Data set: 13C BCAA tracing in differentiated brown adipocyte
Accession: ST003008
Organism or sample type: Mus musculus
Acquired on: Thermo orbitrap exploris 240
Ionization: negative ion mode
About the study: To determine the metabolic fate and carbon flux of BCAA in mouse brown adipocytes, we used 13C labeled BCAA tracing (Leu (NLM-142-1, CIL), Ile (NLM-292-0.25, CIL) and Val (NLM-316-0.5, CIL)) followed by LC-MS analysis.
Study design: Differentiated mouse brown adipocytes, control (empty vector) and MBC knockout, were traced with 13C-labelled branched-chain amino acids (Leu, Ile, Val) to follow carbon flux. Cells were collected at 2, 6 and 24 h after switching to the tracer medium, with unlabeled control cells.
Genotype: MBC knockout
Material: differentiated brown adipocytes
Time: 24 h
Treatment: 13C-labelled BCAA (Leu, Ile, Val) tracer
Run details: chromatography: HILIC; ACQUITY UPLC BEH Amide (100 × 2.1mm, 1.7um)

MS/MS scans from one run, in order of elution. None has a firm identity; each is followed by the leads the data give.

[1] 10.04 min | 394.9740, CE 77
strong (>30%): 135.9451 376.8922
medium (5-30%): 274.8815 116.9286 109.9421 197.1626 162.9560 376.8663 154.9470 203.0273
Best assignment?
Reads as inorganic or metal-containing ion.

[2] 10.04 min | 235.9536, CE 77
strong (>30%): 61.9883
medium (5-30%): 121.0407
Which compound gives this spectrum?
Ranked ion formulas (unconfirmed): C5H3ClN3O4S-, score 0.13. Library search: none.

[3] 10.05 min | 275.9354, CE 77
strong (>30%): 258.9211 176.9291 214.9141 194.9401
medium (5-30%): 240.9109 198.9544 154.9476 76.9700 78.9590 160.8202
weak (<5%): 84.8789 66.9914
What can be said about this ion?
Reads as inorganic or metal-containing ion.

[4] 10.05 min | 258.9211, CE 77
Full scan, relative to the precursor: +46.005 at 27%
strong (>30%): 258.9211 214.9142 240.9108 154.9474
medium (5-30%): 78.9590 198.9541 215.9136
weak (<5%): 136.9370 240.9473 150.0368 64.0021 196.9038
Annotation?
Reads as inorganic or metal-containing ion.

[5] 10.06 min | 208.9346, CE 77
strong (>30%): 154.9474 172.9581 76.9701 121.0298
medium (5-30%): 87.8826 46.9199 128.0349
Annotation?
Reads as inorganic or metal-containing ion.

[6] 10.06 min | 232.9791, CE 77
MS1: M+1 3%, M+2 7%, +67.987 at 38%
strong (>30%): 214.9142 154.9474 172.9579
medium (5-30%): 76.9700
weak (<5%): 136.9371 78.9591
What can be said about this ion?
Reads as inorganic or metal-containing ion.

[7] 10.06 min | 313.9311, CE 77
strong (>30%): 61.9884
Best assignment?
Reads as inorganic or metal-containing ion. This scan alone may not settle the call.

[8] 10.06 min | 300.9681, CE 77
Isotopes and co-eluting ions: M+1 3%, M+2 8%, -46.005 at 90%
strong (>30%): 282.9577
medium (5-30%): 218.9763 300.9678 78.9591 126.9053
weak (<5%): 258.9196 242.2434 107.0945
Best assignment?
Reads as inorganic or metal-containing ion.
